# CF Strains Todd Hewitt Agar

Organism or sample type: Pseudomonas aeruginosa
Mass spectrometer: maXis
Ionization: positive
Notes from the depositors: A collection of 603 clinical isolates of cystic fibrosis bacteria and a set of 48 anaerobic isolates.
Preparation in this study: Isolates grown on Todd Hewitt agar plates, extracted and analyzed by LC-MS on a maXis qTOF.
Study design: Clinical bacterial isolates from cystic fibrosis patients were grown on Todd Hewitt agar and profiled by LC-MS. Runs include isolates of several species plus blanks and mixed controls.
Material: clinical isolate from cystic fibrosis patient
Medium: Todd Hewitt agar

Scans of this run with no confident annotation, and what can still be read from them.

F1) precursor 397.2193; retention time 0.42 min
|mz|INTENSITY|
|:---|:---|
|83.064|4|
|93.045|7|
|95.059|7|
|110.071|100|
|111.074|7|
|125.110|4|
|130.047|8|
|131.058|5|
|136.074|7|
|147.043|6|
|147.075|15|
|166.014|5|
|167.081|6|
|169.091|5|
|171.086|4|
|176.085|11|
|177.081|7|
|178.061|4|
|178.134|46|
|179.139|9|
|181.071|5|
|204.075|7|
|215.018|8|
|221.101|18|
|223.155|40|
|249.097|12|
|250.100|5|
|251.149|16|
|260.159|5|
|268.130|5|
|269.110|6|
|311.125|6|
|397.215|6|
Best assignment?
[M+H]+ of C17H28N6O5; a weak lead is CC(C)CC(NC(=O)C(N)Cc1cnc[nH]1)C(=O)NC(CCC(N)=O)C(=O)O or something close to it. (p = 0.51).
Candidates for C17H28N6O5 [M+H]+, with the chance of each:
9% CC(C)CC(NC(=O)C(N)Cc1cnc[nH]1)C(=O)NC(CCC(N)=O)C(=O)O
4% CCC(C)C(NC(=O)C(N)Cc1cnc[nH]1)C(=O)NC(CCC(N)=O)C(=O)O
87% something else
Assigned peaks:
93.045 = C5H5N2+
110.071 = C5H8N3+
147.043 = C9H7O2+
147.075 = C5H11N2O3+
166.014 = C7H4NO4+
167.081 = C8H11N2O2+
171.086 = C6H11N4O2+
178.061 = C8H8N3O2+
178.134 = C10H16N3+
181.071 = C7H9N4O2+
204.075 = C10H10N3O2+
249.097 = C11H13N4O3+
251.149 = C12H19N4O2+
260.159 = C11H22N3O4+
397.215 = C17H29N6O5+ precursor

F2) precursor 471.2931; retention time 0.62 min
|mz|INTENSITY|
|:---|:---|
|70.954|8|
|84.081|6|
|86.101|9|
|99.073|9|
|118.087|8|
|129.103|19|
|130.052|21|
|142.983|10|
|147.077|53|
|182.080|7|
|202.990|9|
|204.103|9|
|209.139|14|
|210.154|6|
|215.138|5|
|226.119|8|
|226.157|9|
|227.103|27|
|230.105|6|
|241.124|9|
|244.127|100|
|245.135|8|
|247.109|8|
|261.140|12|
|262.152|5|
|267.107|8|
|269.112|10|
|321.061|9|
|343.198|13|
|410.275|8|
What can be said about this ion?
Ion formula probably C21H39N6O6+. (p = 0.60).
Candidates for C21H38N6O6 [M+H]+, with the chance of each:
5% CC(C)C(N)C(=O)NC(CCCCN)C(=O)N1CCCC1C(=O)NC(CCC(N)=O)C(=O)O (in silico)
5% CC(C)C(NC(=O)C(N)CCCCN)C(=O)N1CCCC1C(=O)NC(CCC(N)=O)C(=O)O (in silico)
90% something else
Assigned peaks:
84.081 = C5H10N+
118.087 = C5H12NO2+
147.077 = C5H11N2O3+
182.080 = C9H12NO3+
210.154 = C6H20N5O3+
215.138 = C10H19N2O3+
226.157 = C16H20N+
244.127 = C10H18N3O4+
245.135 = C8H17N6O3+
267.107 = C11H15N4O4+
269.112 = C12H17N2O5+
410.275 = C20H36N5O4+

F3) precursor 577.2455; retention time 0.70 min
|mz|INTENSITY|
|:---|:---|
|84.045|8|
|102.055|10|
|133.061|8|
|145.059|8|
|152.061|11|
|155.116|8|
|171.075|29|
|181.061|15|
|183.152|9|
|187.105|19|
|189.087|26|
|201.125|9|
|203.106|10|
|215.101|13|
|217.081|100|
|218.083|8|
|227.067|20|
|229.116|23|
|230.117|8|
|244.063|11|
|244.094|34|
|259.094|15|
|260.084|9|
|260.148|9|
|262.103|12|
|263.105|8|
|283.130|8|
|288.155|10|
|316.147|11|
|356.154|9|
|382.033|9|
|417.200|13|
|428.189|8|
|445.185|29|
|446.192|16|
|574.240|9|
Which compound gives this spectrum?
C22H37N6O12+; most likely C22H36N6O12 as [M+H]+. No structure assigned. (p = 0.86).
Assigned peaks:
84.045 = C4H6NO+
102.055 = C4H8NO2+
133.061 = C4H9N2O3+
171.075 = C7H11N2O3+
181.061 = C8H9N2O3+
203.106 = C13H15O2+
215.101 = C9H15N2O4+
217.081 = C8H13N2O5+
262.103 = C9H16N3O6+
288.155 = C12H22N3O5+

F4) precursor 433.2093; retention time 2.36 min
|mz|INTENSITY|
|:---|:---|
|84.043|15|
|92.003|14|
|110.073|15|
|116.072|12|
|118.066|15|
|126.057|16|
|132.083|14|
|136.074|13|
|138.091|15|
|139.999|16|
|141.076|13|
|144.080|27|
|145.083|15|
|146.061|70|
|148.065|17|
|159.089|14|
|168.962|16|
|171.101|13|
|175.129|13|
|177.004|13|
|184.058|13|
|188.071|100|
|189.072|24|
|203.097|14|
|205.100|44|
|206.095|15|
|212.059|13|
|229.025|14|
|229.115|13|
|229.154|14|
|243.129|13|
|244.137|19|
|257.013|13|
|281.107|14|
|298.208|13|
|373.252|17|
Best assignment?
C21H29N4O6+; most likely C21H28N4O6 as [M+H]+. No structure assigned. Class: Carboxylic acids and derivatives. (p = 0.82).
Candidates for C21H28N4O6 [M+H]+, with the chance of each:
6% CC(C)C(NC(=O)C(N)CCC(=O)O)C(=O)NC(Cc1c[nH]c2ccccc12)C(=O)O
6% CC(C)(C)OC(=O)NC(CCC(=O)NC(Cc1c[nH]c2ccccc12)C(=O)O)C(N)=O
5% CC(C)C(NC(=O)C(N)CCC(=O)NC(Cc1c[nH]c2ccccc12)C(=O)O)C(=O)O (in silico)
4% CC(C)C(N)C(=O)NC(CCC(=O)O)C(=O)NC(Cc1c[nH]c2ccccc12)C(=O)O
3% CC(C)C(NC(=O)CCC(N)C(=O)O)C(=O)NC(Cc1c[nH]c2ccccc12)C(=O)O (in silico)
76% something else
Assigned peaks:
84.043 = C4H6NO+
118.066 = C8H8N+
136.074 = C8H10NO+
138.091 = C8H12NO+
141.076 = C5H9N4O+
144.080 = C10H10N+
171.101 = C9H15O3+
188.071 = C11H10NO2+
205.100 = C16H13+
206.095 = C15H12N+
229.115 = C5H17N4O6+
229.154 = C11H21N2O3+
243.129 = C6H19N4O6+

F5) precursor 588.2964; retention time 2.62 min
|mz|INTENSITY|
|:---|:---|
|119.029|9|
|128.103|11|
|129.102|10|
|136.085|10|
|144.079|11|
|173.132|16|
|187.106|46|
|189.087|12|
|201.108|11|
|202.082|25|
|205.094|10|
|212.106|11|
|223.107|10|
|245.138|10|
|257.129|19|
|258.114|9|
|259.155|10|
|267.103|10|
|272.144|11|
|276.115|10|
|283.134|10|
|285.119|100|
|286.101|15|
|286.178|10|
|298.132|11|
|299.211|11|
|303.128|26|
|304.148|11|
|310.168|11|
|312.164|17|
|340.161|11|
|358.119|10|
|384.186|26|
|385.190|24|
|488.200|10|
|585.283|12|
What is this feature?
C24H42N7O10+; most likely C24H41N7O10 as [M+H]+. No structure assigned. This scan alone may not settle the call. (p = 0.86).
Assigned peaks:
129.102 = C6H13N2O+
173.132 = C13H17+
201.108 = C6H13N6O2+
212.106 = C14H14NO+
223.107 = C11H15N2O3+
257.129 = C15H17N2O2+
276.115 = C5H18N5O8+
298.132 = C20H16N3+
299.211 = C19H27N2O+
310.168 = C10H24N5O6+
358.119 = C9H20N5O10+
385.190 = C13H29N4O9+

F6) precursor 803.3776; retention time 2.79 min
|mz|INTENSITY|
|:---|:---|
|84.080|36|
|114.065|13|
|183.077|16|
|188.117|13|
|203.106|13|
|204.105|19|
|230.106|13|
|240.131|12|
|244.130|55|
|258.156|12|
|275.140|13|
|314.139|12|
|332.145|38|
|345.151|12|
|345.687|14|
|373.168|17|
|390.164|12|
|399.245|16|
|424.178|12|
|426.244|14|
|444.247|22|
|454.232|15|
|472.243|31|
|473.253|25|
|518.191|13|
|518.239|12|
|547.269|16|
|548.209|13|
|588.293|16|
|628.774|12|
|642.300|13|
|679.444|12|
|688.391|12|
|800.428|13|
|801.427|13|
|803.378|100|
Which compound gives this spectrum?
By mass alone: 114.065 C4H8N3O+, 84.080 C5H10N+.

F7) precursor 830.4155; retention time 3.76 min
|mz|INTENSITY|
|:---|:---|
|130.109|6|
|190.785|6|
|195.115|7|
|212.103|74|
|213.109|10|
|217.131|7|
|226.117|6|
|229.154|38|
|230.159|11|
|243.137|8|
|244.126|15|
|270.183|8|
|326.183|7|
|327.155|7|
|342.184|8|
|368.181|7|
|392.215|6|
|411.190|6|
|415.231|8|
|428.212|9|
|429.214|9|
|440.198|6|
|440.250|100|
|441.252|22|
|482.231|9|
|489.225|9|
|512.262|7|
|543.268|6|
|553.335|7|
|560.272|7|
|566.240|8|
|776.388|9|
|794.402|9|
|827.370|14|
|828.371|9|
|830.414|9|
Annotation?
C36H60N7O15+; most likely C36H59N7O15 as [M+H]+. No structure assigned. This scan alone may not settle the call. (p = 0.76).
Assigned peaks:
195.115 = C15H15+
212.103 = C9H14N3O3+
226.117 = C10H16N3O3+
229.154 = C11H21N2O3+
243.137 = C16H19O2+
270.183 = C18H24NO+
776.388 = C34H58N5O15+
830.414 = C36H60N7O15+ precursor

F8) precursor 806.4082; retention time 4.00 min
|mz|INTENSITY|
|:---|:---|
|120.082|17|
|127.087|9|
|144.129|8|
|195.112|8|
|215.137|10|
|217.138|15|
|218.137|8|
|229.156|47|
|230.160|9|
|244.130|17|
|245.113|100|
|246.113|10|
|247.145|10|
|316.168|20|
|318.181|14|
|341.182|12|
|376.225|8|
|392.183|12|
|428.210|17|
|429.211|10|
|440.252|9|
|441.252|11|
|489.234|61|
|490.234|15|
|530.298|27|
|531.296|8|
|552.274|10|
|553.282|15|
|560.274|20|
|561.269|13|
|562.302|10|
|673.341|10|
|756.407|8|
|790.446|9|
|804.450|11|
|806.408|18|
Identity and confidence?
[M+H]+ of C41H55N7O10; a weak lead is CC(NC(=O)C(NC(=O)C(N)Cc1ccccc1)C(C)C)C(=O)N1CCCC1C(=O)NC(Cc1ccccc1)C(=O)N1CCCC1C(=O)NC(CCC(=O)O)C(=O)O or something close to it. (p = 0.53).
Candidates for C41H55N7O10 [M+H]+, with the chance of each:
53% CC(NC(=O)C(NC(=O)C(N)Cc1ccccc1)C(C)C)C(=O)N1CCCC1C(=O)NC(Cc1ccccc1)C(=O)N1CCCC1C(=O)NC(CCC(=O)O)C(=O)O
47% something else
Assigned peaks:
127.087 = C6H11N2O+
195.112 = C10H15N2O2+
247.145 = C14H19N2O2+
318.181 = C17H24N3O3+
806.408 = C41H56N7O10+ precursor

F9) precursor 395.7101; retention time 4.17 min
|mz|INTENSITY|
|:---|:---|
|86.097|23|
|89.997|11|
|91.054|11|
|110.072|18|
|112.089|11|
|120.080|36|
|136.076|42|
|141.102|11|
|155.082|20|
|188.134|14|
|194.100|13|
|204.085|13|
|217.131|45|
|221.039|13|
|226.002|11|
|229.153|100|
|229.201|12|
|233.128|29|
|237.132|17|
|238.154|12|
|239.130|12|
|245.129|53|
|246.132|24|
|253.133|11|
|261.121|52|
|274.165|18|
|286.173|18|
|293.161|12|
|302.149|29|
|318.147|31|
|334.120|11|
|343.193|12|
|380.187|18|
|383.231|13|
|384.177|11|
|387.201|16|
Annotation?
By mass alone: 91.054 C7H7+, 86.097 C5H12N+.

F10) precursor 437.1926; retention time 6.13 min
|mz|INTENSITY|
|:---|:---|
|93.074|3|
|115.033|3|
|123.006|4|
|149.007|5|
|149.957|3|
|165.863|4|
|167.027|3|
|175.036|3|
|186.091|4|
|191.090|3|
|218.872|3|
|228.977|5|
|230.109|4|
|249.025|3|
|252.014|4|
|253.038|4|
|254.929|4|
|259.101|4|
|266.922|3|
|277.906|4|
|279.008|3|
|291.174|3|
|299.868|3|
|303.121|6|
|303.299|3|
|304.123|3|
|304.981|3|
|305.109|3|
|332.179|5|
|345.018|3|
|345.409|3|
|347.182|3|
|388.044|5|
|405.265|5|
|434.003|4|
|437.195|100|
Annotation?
Ion formula probably C24H30NaO6+. This ion alone may not settle the call.

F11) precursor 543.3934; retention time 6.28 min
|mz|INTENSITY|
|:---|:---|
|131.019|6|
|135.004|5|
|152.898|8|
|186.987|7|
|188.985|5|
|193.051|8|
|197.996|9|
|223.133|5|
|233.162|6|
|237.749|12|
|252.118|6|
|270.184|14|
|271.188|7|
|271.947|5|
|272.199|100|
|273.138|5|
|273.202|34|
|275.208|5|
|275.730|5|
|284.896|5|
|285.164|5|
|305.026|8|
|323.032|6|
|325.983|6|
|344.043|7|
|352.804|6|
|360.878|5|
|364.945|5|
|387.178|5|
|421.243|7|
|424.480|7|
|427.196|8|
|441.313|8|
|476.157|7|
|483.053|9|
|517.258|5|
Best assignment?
Ion formula probably C36H51N2O2+. This scan alone may not settle the call. (p = 0.81).
Assigned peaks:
270.184 = C18H24NO+
272.199 = C18H26NO+
273.138 = C19H17N2+
285.164 = C22H21+
441.313 = C32H41O+

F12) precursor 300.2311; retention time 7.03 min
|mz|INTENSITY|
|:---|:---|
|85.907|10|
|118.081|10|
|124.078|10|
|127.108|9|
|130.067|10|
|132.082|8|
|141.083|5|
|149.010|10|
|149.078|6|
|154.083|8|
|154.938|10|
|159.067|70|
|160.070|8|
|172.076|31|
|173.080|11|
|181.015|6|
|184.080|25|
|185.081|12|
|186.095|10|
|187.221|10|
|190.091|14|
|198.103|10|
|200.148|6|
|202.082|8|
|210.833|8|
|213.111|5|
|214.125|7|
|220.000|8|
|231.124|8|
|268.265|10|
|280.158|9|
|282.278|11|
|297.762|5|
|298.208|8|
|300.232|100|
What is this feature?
C20H30NO+; most likely C20H29NO as [M+H]+. No structure assigned.

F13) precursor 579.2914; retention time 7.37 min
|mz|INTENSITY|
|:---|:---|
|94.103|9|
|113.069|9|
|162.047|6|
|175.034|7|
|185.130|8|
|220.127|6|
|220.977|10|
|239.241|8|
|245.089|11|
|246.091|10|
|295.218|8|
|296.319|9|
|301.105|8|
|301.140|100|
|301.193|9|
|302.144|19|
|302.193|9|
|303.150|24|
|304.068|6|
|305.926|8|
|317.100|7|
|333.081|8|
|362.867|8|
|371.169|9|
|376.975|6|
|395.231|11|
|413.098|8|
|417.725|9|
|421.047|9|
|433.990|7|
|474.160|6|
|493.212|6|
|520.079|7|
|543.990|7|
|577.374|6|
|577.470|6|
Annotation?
Ion formula probably C32H44NaO8+. This scan alone may not settle the call. (p = 0.82).
Assigned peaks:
395.231 = C27H32NaO+

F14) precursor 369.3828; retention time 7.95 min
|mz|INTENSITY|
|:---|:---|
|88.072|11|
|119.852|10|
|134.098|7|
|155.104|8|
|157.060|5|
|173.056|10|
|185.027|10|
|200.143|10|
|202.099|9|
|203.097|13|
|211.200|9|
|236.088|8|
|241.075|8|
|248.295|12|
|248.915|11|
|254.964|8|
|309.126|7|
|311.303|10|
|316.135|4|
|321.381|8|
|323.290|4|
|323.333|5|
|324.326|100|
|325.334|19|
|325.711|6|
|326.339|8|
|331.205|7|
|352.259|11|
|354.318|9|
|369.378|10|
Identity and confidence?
C23H49N2O+; most likely C23H48N2O as [M+H]+. No structure assigned. (p = 0.87).
Candidates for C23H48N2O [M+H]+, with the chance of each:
32% Stearamidopropyl dimethylamine, CCCCCCCCCCCCCCCCCC(=O)NCCCN(C)C
14% N-[3-(dimethylamino)propyl]-16-methylheptadecanamide, CC(C)CCCCCCCCCCCCCCC(=O)NCCCN(C)C
4% N-[1-(dimethylamino)propan-2-yl]octadecanamide, CCCCCCCCCCCCCCCCCC(=O)NC(C)CN(C)C
50% something else
Assigned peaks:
311.303 = C19H39N2O+
324.326 = C21H42NO+

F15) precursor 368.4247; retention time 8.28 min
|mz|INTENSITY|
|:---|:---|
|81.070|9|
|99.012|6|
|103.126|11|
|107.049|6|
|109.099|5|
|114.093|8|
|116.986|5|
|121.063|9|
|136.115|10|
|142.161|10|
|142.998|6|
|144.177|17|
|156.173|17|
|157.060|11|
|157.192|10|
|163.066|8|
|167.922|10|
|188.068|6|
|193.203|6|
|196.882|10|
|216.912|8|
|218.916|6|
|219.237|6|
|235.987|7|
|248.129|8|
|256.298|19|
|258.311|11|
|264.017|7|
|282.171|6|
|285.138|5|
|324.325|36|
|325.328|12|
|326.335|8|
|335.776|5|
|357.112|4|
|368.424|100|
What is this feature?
C25H54N+; most likely C25H54N as [M]+. No structure assigned.

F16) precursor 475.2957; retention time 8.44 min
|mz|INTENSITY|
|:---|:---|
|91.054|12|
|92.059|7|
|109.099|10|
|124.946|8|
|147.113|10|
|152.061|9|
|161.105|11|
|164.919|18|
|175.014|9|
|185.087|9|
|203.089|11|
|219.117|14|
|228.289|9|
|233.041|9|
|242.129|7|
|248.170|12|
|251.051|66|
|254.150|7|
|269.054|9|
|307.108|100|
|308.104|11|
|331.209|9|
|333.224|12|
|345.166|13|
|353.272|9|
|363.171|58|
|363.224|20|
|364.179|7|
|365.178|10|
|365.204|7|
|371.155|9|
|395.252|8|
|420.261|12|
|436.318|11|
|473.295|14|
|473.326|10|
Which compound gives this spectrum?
Ion formula probably C28H44O4P+. (p = 0.60).
Candidates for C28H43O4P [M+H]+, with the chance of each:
37% CC(C)(C)CC(C)(C)c1ccc(OP(=O)(O)Oc2ccc(C(C)(C)CC(C)(C)C)cc2)cc1
5% bis(2,4-ditert-butylphenyl) hydrogen phosphate, CC(C)(C)c1ccc(OP(=O)(O)Oc2ccc(C(C)(C)C)cc2C(C)(C)C)c(C(C)(C)C)c1
58% something else
Assigned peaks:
91.054 = C7H7+
175.014 = C6H8O4P+
219.117 = C17H15+
307.108 = C16H20O4P+
363.171 = C20H28O4P+
